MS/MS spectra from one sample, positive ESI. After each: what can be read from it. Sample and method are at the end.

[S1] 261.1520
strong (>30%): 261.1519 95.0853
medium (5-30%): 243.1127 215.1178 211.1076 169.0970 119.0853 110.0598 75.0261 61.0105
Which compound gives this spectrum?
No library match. Formula: undetermined. Low-mass fragments fit 95.0853 C7H11+. Eluted at 2.1 min.

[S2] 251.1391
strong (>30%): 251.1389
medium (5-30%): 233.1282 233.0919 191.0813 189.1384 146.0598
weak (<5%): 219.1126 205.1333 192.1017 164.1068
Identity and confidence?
Likely formula C13H18N2O3 ([M+H]+, ion C13H19N2O3+). (p = 0.76). Eluted at 2.1 min.

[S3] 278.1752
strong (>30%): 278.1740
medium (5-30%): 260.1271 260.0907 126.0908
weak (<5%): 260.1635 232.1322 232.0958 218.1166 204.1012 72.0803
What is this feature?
Main product ions: 218.1166 C13H16NO2+, 126.0908 C7H12NO+. Best ion formula, uncertain: C16H24NO3+. (p = 0.72). Eluted at 2.1 min.

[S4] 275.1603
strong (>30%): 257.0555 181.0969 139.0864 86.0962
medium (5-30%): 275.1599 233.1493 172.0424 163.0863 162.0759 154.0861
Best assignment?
Fragments: 181.0969 C9H13N2O2+, 139.0864 C7H11N2O+, 86.0962 C5H12N+. Likely formula C12H22N2O5 ([M+H]+, ion C12H23N2O5+). (p = 0.71). Eluted at 2.0 min.

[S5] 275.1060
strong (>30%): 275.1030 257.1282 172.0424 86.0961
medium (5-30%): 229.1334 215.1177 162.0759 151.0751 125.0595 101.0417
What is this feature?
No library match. Formula: undetermined. Low-mass fragments fit 162.0759 C6H12NO4+, 151.0751 C9H11O2+, 125.0595 C7H9O2+, 86.0961 C5H12N+. Eluted at 2.5 min.

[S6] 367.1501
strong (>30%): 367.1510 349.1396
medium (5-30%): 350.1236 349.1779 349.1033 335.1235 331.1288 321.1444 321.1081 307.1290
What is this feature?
Ion formula C17H23N2O7+; adduct and structure open. This scan alone may not settle the call. (p = 0.97). Eluted at 2.3 min.

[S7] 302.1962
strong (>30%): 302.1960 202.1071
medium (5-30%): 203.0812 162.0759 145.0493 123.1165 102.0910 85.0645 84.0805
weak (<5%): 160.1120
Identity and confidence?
Assigned ions: 202.1071 C9H16NO4+, 162.0759 C6H12NO4+. Likely CC1(C)CC(O)CC(C)(C)N1CCOC(=O)CCC(=O)O (C15H27NO5, [M+H]+). (p = 0.72). Eluted at 1.7 min.
Possible structures for C15H27NO5 [M+H]+ (probability): CC1(C)CC(O)CC(C)(C)N1CCOC(=O)CCC(=O)O 0.72 | something else 0.28

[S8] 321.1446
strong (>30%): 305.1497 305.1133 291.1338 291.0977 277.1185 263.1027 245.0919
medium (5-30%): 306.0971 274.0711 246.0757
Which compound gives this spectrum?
Ion formula C16H21N2O5+; adduct and structure open. This scan alone may not settle the call. (p = 0.97). Eluted at 2.3 min.

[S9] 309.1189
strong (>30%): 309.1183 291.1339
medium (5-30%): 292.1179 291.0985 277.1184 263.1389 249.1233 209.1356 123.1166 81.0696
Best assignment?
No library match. Formula: undetermined. Low-mass fragments fit 123.1166 C9H15+, 81.0696 C6H9+. Eluted at 2.4 min.

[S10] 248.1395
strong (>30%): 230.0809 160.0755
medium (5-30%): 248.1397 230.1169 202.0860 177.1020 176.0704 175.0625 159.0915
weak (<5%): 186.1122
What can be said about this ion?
Peaks explained: 202.0860 C12H12NO2+, 177.1020 C10H13N2O+, 160.0755 C10H10NO+. Ion formula C13H18N3O2+; adduct and structure open. (p = 0.92). Eluted at 2.4 min.

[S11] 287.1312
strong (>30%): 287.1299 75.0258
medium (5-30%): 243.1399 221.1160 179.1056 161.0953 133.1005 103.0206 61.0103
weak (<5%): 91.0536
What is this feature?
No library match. Formula candidates: C14H23O4S+, score 0.25. Low-mass fragments fit 133.1005 C10H13+, 91.0536 C7H7+. Eluted at 2.4 min.

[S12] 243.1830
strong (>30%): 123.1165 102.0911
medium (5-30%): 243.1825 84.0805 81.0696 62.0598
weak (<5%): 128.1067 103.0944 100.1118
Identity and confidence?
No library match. Formula: undetermined. Low-mass fragments fit 123.1165 C9H15+, 102.0911 C5H12NO+, 84.0805 C5H10N+, 81.0696 C6H9+, 62.0598 C2H8NO+. Eluted at 2.2 min.

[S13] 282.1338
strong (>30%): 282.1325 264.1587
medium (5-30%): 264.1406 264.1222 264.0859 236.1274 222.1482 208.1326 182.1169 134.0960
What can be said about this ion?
Fragments: 264.1222 C14H18NO4+, 236.1274 C13H18NO3+, 208.1326 C12H18NO2+, 182.1169 C10H16NO2+, 134.0960 C9H12N+. Likely formula C14H19NO5 ([M+H]+, ion C14H20NO5+). (p = 0.85). Eluted at 2.1 min.

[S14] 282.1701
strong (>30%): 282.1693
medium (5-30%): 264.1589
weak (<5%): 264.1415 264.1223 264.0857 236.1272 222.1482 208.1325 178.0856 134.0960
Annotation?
Fragments: 264.1589 C15H22NO3+, 208.1325 C12H18NO2+. Likely formula C15H23NO4 ([M+H]+, ion C15H24NO4+). (p = 0.83). Eluted at 2.1 min.

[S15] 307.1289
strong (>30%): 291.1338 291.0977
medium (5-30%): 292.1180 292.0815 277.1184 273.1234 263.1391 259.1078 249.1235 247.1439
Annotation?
Best ion formula, uncertain: C15H19N2O5+. This scan alone may not settle the call. (p = 0.83). Eluted at 2.3 min.

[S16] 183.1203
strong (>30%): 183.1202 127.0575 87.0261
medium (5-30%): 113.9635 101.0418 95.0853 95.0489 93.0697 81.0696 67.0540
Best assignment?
Fragment formulas: 127.0575 C7H11S+, 93.0697 C7H9+, 87.0261 C4H7S+, 81.0696 C6H9+. Best ion formula, uncertain: C11H19S+. (p = 0.76). Eluted at 2.2 min.

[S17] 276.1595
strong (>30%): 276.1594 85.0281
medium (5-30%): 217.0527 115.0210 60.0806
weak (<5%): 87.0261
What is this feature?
Fragments: 85.0281 C4H5O2+, 60.0806 C3H10N+. Best ion formula, uncertain: C16H22NO3+. (p = 0.81). Eluted at 2.2 min.

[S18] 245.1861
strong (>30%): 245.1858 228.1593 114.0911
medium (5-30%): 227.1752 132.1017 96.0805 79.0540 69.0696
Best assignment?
Main product ions: 228.1593 C12H22NO3+, 227.1752 C12H23N2O2+, 132.1017 C6H14NO2+, 114.0911 C6H12NO+, 96.0805 C6H10N+, 69.0696 C5H9+. Likely N-(6-aminohexanoyl)-6-aminohexanoic acid, NCCCCCC(=O)NCCCCCC(=O)O (C12H24N2O3, [M+H]+). Likely class: Fatty Acyls. (p = 0.74). Eluted at 2.0 min.
Possible structures for C12H24N2O3 [M+H]+ (probability): N-(6-aminohexanoyl)-6-aminohexanoic acid, NCCCCCC(=O)NCCCCCC(=O)O 0.74 | something else 0.26

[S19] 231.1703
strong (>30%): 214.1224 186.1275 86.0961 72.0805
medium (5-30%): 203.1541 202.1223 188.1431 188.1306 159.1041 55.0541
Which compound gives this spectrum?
Assigned ions: 86.0961 C5H12N+, 72.0805 C4H10N+, 55.0541 C4H7+. Likely formula C11H22N2O3 ([M+H]+, ion C11H23N2O3+). Likely class: Carboxylic acids and derivatives. (p = 0.90). Eluted at 2.2 min.

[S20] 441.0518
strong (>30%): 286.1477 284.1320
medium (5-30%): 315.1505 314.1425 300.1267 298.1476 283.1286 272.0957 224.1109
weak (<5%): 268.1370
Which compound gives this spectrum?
Reads as calcium adduct ion (CaC17H21O9S+). (p = 0.51). Eluted at 2.3 min.

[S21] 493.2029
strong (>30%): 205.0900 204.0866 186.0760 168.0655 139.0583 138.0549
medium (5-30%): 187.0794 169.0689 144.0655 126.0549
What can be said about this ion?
Likely formula C20H32N2O12 ([M+H]+, ion C20H33N2O12+). Likely class: Organooxygen compounds. (p = 0.77). Eluted at 2.4 min.

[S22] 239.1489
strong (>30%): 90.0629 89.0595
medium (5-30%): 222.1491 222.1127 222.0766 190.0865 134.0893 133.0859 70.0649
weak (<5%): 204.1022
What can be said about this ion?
Assigned ions: 133.0859 C6H13O3+, 89.0595 C4H9O2+. Likely formula C10H22O6 ([M+H]+, ion C10H23O6+). (p = 0.84). Eluted at 2.3 min.
Possible structures for C10H22O6 [M+H]+ (probability): pentaethylene glycol, OCCOCCOCCOCCOCCO 0.31 | something else 0.69

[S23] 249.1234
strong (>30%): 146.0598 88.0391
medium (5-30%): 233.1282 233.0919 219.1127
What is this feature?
Peaks explained: 146.0598 C9H8NO+, 88.0391 C3H6NO2+. Likely formula C13H16N2O3 ([M+H]+, ion C13H17N2O3+). (p = 0.86). Eluted at 1.9 min.

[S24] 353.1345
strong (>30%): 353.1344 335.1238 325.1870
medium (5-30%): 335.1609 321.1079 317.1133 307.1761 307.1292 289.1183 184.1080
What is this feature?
Best ion formula, uncertain: C16H21N2O7+. This scan alone may not settle the call. (p = 0.82). Eluted at 2.3 min.

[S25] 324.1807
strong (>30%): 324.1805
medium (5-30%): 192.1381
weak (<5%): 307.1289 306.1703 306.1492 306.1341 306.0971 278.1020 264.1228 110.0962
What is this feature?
Likely formula C17H25NO5 ([M+H]+, ion C17H26NO5+). This scan alone may not settle the call. (p = 0.73). Eluted at 2.2 min.

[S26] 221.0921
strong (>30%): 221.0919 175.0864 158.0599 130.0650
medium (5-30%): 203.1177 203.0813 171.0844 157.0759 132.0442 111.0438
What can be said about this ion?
Assigned ions: 175.0864 C10H11N2O+, 158.0599 C10H8NO+, 130.0650 C9H8N+. [M+H]+ of C11H12N2O3; best candidate, uncertain: Oxindolylalanine, NC(CC1C(=O)Nc2ccccc21)C(=O)O. (p = 0.62). Eluted at 1.9 min.
Possible structures for C11H12N2O3 [M+H]+ (probability): Oxindolylalanine, NC(CC1C(=O)Nc2ccccc21)C(=O)O 0.62 | O=C(O)C1CC2c3ccccc3NOC2N1 0.04 | 2-(3-amino-2-oxo-3,4-dihydro-1H-quinolin-4-yl)acetic acid, NC1C(=O)Nc2ccccc2C1CC(=O)O 0.04 | O=C(O)C1CC2(O)c3ccccc3NC2N1 0.03 | something else 0.27

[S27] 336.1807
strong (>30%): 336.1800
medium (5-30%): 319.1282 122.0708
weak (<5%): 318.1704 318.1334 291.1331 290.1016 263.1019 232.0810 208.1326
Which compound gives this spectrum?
Likely metal adduct ion. (p = 0.59). Eluted at 2.4 min.

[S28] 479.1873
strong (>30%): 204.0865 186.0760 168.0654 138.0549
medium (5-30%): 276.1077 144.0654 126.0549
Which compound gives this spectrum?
Peaks explained: 204.0865 C8H14NO5+, 186.0760 C8H12NO4+, 168.0654 C8H10NO3+, 138.0549 C7H8NO2+. Likely (NAG)(NAM)-None, CC(=O)NC1C(OC2C(CO)OC(O)C(NC(C)=O)C2OC(C)C(=O)O)OC(CO)C(O)C1O or a close isomer (C19H32N2O13, [M+H-H2O]+). Likely class: Organooxygen compounds. (p = 0.82). Eluted at 1.8 min.
Possible structures (probability): (NAG)(NAM)-None, CC(=O)NC1C(OC2C(CO)OC(O)C(NC(C)=O)C2OC(C)C(=O)O)OC(CO)C(O)C1O as [M+H-H2O]+ 0.48 | (NAG)(anNAM)-None, CC(=O)NC1C(OC2C3COC(O3)C(NC(C)=O)C2OC(C)C(=O)O)OC(CO)C(O)C1O as [M+H]+ 0.07 | beta-MurNAc-(1->4)-GlcpNAc, CC(=O)NC1C(O)OC(CO)C(OC2OC(CO)C(O)C(OC(C)C(=O)O)C2NC(C)=O)C1O as [M+H-H2O]+ 0.07 | CC(=O)NC1C(OC(=O)C(C)OC2C(O)C(CO)OC(O)C2NC(C)=O)OC(CO)C(O)C1O as [M+H-H2O]+ 0.03 | something else 0.35

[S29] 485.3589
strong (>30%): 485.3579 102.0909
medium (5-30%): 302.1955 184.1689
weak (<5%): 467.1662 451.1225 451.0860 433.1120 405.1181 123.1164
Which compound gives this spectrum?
Assigned ions: 302.1955 C15H28NO5+, 184.1689 C11H22NO+, 123.1164 C9H15+, 102.0909 C5H12NO+. [M+H]+ of C26H48N2O6; a weak lead is CC1(C)CC(OC(=O)CCC(=O)OC2CC(C)(C)N(CCO)C(C)(C)C2)CC(C)(C)N1CCO or something close to it. (p = 0.51). Eluted at 2.2 min.
Possible structures for C26H48N2O6 [M+H]+ (probability): CC1(C)CC(OC(=O)CCC(=O)OC2CC(C)(C)N(CCO)C(C)(C)C2)CC(C)(C)N1CCO 0.27 | CCON1C(C)(C)CC(OC(=O)CCC(=O)OC2CC(C)(C)N(OCC)C(C)(C)C2)CC1(C)C 0.04 | something else 0.69

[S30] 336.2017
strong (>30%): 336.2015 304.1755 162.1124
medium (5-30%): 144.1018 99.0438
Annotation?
Main product ions: 304.1755 C14H26NO6+, 162.1124 C7H16NO3+, 144.1018 C7H14NO2+, 99.0438 C5H7O2+. Likely formula C15H29NO7 ([M+H]+, ion C15H30NO7+). (p = 0.71). Eluted at 1.9 min.

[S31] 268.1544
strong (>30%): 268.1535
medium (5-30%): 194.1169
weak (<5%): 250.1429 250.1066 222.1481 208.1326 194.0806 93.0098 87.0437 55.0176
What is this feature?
Fragment formulas: 250.1429 C14H20NO3+, 194.1169 C11H16NO2+. Best ion formula, uncertain: C14H22NO4+. (p = 0.89). Eluted at 1.8 min.

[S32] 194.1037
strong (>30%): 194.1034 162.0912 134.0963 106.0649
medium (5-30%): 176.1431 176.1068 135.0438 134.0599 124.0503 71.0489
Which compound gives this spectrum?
Fragments: 124.0503 C5H6N3O+, 71.0489 C4H7O+. Best ion formula, uncertain: C8H12N5O+. Eluted at 2.3 min.

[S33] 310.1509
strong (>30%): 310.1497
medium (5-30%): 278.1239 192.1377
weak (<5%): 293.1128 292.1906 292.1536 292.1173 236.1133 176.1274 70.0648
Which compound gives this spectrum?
Likely metal adduct ion. (p = 0.56). Eluted at 1.9 min.

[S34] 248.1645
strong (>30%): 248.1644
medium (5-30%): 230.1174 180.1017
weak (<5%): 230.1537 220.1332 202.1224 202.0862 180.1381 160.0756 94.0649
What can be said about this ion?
Likely formula C15H21NO2 ([M+H]+, ion C15H22NO2+). (p = 0.71). Eluted at 1.9 min.
Possible structures for C15H21NO2 [M+H]+ (probability): CC1CC(=O)N2CCCC3C(=O)CC(=C3CC2)C1 0.08 | Ketobemidone, CCC(=O)C1(c2cccc(O)c2)CCN(C)CC1 0.04 | something else 0.88

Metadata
Instrument: Orbitrap Fusion Lumos
This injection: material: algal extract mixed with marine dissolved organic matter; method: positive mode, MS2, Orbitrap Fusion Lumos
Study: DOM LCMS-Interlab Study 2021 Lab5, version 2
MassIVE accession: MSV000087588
